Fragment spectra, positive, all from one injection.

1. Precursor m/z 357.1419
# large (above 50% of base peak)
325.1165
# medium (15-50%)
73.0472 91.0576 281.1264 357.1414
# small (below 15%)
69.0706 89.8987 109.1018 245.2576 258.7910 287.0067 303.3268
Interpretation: Ion C17H22N2NaO5+, likely [M+Na]+ of C17H22N2O5; structure open. This ion alone may not settle the call. Retention 6.8 min.
Fragment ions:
  69.0706 C5H9+
  109.1018 C8H13+
  281.1264 C15H18N2NaO2+ (loss of C2H4O3)
  325.1165 C16H18N2NaO4+ (loss of CH4O)
  357.1414 precursor

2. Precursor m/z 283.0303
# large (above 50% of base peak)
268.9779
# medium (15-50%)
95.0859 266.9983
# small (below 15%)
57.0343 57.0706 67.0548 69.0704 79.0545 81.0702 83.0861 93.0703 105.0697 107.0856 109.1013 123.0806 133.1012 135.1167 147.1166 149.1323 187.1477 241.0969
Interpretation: Likely inorganic or metal-containing ion. A better scan would help confirm this. Retention 6.8 min.

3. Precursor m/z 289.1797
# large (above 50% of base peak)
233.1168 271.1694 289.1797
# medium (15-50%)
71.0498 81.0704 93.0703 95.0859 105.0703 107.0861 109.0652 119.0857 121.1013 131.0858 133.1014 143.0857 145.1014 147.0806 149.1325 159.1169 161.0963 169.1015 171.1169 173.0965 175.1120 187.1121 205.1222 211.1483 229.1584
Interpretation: The ion is C18H25O3+. Retention 7.1 min.
Fragment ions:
  71.0498 C4H7O+
  81.0704 C6H9+
  93.0703 C7H9+
  95.0859 C7H11+
  105.0703 C8H9+
  107.0861 C8H11+
  109.0652 C7H9O+
  119.0857 C9H11+
  121.1013 C9H13+
  131.0858 C10H11+
  133.1014 C10H13+
  143.0857 C11H11+
  145.1014 C11H13+
  147.0806 C10H11O+
  149.1325 C11H17+
  159.1169 C12H15+
  161.0963 C11H13O+
  169.1015 C13H13+
  171.1169 C13H15+
  173.0965 C12H13O+
  175.1120 C12H15O+
  187.1121 C13H15O+
  205.1222 C13H17O2+ (loss of C5H8O)
  211.1483 C16H19+ (loss of C2H6O3)
  229.1584 C16H21O+ (loss of C2H4O2)
  271.1694 C18H23O2+ (loss of H2O)
  289.1797 precursor
Candidates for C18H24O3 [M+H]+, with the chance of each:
  0.20 CC(=O)C=CC=C(C)C=CC1=C(C)C(=O)C(O)CC1(C)C
  0.04 CC(=O)CCC1(C)C(=O)CCC2(C)c3cocc3CCC12
  0.03 CC12CCC3C(CCC45CC(=O)CCC34O5)C1CCC2=O
  0.03 CC(=O)C=CC=C(C)C=CC1=C(C)C(=O)CCC1(C)CO (in silico)
  0.70 other

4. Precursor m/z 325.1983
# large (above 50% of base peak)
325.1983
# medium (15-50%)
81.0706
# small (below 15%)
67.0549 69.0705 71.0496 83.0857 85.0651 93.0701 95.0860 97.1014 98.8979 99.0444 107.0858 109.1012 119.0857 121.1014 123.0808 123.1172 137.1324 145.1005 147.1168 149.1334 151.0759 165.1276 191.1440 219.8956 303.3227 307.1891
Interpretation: Neutral losses: H2O to 307.1891. Fragments with one fitting formula: 147.1168 C11H15+, 123.1172 C9H15+, 123.0808 C8H11O+, 121.1014 C9H13+, 119.0857 C9H11+, 109.1012 C8H13+, 107.0858 C8H11+, 99.0444 C5H7O2+, 97.1014 C7H13+, 95.0860 C7H11+, 93.0701 C7H9+, 85.0651 C5H9O+, 83.0857 C6H11+, 71.0496 C4H7O+, 69.0705 C5H9+, 67.0549 C5H7+. Retention 7.9 min.

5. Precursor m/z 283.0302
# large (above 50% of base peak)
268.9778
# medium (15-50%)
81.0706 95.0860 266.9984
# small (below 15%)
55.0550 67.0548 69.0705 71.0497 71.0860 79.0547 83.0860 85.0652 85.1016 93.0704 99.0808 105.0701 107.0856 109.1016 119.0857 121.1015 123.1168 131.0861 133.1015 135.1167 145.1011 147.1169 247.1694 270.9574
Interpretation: Likely inorganic or metal-containing ion. A better scan would help confirm this. Retention 7.7 min.

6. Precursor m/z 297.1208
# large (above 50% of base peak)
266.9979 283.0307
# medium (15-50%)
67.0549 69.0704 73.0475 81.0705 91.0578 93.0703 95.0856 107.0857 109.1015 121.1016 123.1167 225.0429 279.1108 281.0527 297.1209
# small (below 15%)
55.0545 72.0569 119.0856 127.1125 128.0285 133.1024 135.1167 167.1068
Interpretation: Neutral losses: H2O to 279.1108. Fragments with one fitting formula: 127.1125 C8H15O+, 123.1167 C9H15+, 121.1016 C9H13+, 119.0856 C9H11+, 109.1015 C8H13+, 107.0857 C8H11+, 95.0856 C7H11+, 93.0703 C7H9+, 81.0705 C6H9+, 69.0704 C5H9+, 55.0545 C4H7+. Retention 7.3 min.

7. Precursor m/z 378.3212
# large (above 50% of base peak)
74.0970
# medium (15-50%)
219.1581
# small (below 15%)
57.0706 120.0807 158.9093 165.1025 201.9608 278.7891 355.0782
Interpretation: Best ion formula, uncertain: C20H44NO5+. Retention 7.3 min.
Fragment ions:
  57.0706 C4H9+
  74.0970 C4H12N+
  120.0807 C8H10N+

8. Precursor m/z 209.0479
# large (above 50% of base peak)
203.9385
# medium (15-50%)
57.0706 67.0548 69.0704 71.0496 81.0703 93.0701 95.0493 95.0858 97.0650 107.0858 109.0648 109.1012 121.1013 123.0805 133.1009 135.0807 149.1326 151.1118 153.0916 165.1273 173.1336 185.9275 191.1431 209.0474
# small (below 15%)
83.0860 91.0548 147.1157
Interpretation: Likely inorganic or metal-containing ion. A better scan would help confirm this. Retention 6.9 min.

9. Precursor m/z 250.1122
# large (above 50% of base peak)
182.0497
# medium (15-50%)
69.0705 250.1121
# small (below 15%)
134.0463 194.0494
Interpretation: Tentatively N-(3-methylbut-2-enyl)-2-methylsulfanyl-7H-purin-6-amine, CSc1nc(NCC=C(C)C)c2[nH]cnc2n1 (C11H15N5S, [M+H]+). Retention 8.0 min.
Fragment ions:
  69.0705 C5H9+
  134.0463 C5H4N5+
  182.0497 C6H8N5S+ (loss of C5H8)
  194.0494 C7H8N5S+ (loss of C4H8)
  250.1121 precursor
Candidates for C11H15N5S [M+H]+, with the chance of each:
  0.62 N-(3-methylbut-2-enyl)-2-methylsulfanyl-7H-purin-6-amine, CSc1nc(NCC=C(C)C)c2[nH]cnc2n1
  0.38 other

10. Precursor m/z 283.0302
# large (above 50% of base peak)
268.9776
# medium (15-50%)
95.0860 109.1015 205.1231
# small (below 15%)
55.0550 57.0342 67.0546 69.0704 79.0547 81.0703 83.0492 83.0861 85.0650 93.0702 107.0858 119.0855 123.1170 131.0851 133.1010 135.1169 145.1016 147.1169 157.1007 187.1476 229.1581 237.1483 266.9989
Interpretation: Likely inorganic or metal-containing ion. A better scan would help confirm this. Retention 7.2 min.

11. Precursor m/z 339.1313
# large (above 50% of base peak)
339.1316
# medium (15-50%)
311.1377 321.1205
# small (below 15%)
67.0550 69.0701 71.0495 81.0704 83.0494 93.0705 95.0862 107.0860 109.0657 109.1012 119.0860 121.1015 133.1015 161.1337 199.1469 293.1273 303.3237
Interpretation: Ion C17H20N2NaO4+, likely [M+Na]+ of C17H20N2O4; structure open. Likely class: Tetrapyrroles and derivatives. This ion alone may not settle the call. Retention 7.2 min.
Fragment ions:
  67.0550 C5H7+
  69.0701 C5H9+
  71.0495 C4H7O+
  81.0704 C6H9+
  83.0494 C5H7O+
  93.0705 C7H9+
  95.0862 C7H11+
  107.0860 C8H11+
  109.0657 C7H9O+
  109.1012 C8H13+
  119.0860 C9H11+
  121.1015 C9H13+
  133.1015 C10H13+
  161.1337 C12H17+
  293.1273 C16H18N2NaO2+ (loss of CH2O2)
  311.1377 C16H20N2NaO3+ (loss of CO)
  339.1316 precursor

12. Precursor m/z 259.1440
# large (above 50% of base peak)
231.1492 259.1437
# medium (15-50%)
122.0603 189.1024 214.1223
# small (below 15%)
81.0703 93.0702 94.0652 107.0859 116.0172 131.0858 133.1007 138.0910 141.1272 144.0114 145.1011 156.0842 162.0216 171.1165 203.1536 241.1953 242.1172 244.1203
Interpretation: Ion C15H19N2O2+, likely [M+H]+ of C15H18N2O2; structure open. Retention 7.5 min.
Fragment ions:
  81.0703 C6H9+
  93.0702 C7H9+
  94.0652 C6H8N+
  107.0859 C8H11+
  122.0603 C7H8NO+
  131.0858 C10H11+
  133.1007 C10H13+
  138.0910 C8H12NO+
  145.1011 C11H13+
  171.1165 C13H15+ (loss of C2H4N2O2)
  189.1024 C11H13N2O+ (loss of C4H6O)
  214.1223 C14H16NO+ (loss of CH3NO)
  231.1492 C14H19N2O+ (loss of CO)
  242.1172 C15H16NO2+ (loss of NH3)
  244.1203 C14H16N2O2+•
  259.1437 precursor

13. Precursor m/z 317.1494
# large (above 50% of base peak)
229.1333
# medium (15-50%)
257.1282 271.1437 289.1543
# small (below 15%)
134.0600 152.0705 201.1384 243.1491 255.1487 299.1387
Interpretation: Ion C17H21N2O4+, likely [M+H]+ of C17H20N2O4; structure open. Likely class: Tetrapyrroles and derivatives. Retention 7.1 min.
Fragment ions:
  134.0600 C8H8NO+
  152.0705 C8H10NO2+
  201.1384 C13H17N2+
  229.1333 C14H17N2O+ (loss of C3H4O3)
  243.1491 C15H19N2O+ (loss of C2H2O3)
  257.1282 C15H17N2O2+ (loss of C2H4O2)
Candidates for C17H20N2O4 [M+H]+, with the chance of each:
  0.11 CCC1=C(C)C(=O)NC1=Cc1[nH]c(C=O)c(CCC(=O)O)c1C (in silico)
  0.05 CCC1=C(C)C(=Cc2[nH]c(C=O)c(CCC(=O)O)c2C)NC1=O (in silico)
  0.84 other

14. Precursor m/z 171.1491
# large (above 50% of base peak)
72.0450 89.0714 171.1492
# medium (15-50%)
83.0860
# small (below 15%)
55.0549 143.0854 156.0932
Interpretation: Ion C9H19N2O+, likely [M+H]+ of C9H18N2O; structure open. Retention 7.6 min.
Fragment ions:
  55.0549 C4H7+
  72.0450 C3H6NO+ (loss of C6H13N)
  83.0860 C6H11+ (loss of C3H8N2O)
  89.0714 C3H9N2O+ (loss of C6H10)
  171.1492 precursor
Candidates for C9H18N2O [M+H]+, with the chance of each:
  0.28 3-Cyclohexyl-1,1-dimethylurea, CN(C)C(=O)NC1CCCCC1
  0.72 other

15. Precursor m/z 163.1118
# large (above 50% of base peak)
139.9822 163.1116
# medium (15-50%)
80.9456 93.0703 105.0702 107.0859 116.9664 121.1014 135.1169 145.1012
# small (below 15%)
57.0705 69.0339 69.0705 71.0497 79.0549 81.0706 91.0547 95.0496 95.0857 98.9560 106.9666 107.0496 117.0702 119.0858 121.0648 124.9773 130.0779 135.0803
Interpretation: The ion is C11H15O+. Retention 7.0 min.
Fragment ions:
  57.0705 C4H9+
  69.0339 C4H5O+ (loss of C7H10)
  69.0705 C5H9+ (loss of C6H6O)
  71.0497 C4H7O+ (loss of C7H8)
  79.0549 C6H7+ (loss of C5H8O)
  81.0706 C6H9+ (loss of C5H6O)
  91.0547 C7H7+ (loss of C4H8O)
  93.0703 C7H9+ (loss of C4H6O)
  95.0496 C6H7O+ (loss of C5H8)
  95.0857 C7H11+ (loss of C4H4O)
  105.0702 C8H9+ (loss of C3H6O)
  107.0496 C7H7O+ (loss of C4H8)
  107.0859 C8H11+ (loss of C3H4O)
  117.0702 C9H9+ (loss of C2H6O)
  119.0858 C9H11+ (loss of C2H4O)
  121.0648 C8H9O+ (loss of C3H6)
  121.1014 C9H13+ (loss of C2H2O)
  130.0779 C10H10+•
  135.0803 C9H11O+ (loss of C2H4)
  135.1169 C10H15+ (loss of CO)
  145.1012 C11H13+ (loss of H2O)
  163.1116 precursor

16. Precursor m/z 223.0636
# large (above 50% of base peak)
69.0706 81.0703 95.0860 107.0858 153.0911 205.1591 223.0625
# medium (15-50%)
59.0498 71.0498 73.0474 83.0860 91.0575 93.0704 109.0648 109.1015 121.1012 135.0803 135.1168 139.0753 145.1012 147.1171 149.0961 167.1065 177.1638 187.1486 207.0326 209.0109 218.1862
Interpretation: Fragments with one fitting formula: 109.0648 C7H9O+, 107.0858 C8H11+, 95.0860 C7H11+, 93.0704 C7H9+, 83.0860 C6H11+, 81.0703 C6H9+, 71.0498 C4H7O+. Retention 7.9 min.

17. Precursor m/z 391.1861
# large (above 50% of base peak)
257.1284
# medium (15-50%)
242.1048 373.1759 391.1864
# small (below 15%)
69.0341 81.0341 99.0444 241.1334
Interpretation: Ion C20H27N2O6+, likely [M+H]+ of C20H26N2O6; structure open. Retention 7.2 min.
Fragment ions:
  69.0341 C4H5O+
  81.0341 C5H5O+
  99.0444 C5H7O2+
  241.1334 C15H17N2O+
  242.1048 C14H14N2O2+•
  257.1284 C15H17N2O2+
  373.1759 C20H25N2O5+ (loss of H2O)
  391.1864 precursor

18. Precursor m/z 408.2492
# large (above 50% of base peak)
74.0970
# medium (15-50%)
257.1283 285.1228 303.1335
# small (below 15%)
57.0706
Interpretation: Best ion formula, uncertain: C21H34N3O5+. This ion alone may not settle the call. Retention 6.8 min.
Fragment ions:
  57.0706 C4H9+
  74.0970 C4H12N+

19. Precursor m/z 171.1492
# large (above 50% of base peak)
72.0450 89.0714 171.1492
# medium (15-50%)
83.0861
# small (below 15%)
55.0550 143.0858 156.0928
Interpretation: Ion C9H19N2O+, likely [M+H]+ of C9H18N2O; structure open. Retention 7.1 min.
Fragment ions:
  55.0550 C4H7+
  72.0450 C3H6NO+ (loss of C6H13N)
  83.0861 C6H11+ (loss of C3H8N2O)
  89.0714 C3H9N2O+ (loss of C6H10)
  171.1492 precursor
Candidates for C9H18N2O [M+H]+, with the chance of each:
  0.28 3-Cyclohexyl-1,1-dimethylurea, CN(C)C(=O)NC1CCCCC1
  0.72 other

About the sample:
Species: Phormidium molle SAG 26.99
Acquired on: Q Exactive HF
Study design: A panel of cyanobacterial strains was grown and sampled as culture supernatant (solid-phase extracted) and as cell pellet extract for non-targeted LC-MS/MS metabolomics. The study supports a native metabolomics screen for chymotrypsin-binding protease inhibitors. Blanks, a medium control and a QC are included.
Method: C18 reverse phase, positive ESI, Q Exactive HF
Extract: solid-phase extraction of supernatant
Material: culture supernatant (SPE)
Data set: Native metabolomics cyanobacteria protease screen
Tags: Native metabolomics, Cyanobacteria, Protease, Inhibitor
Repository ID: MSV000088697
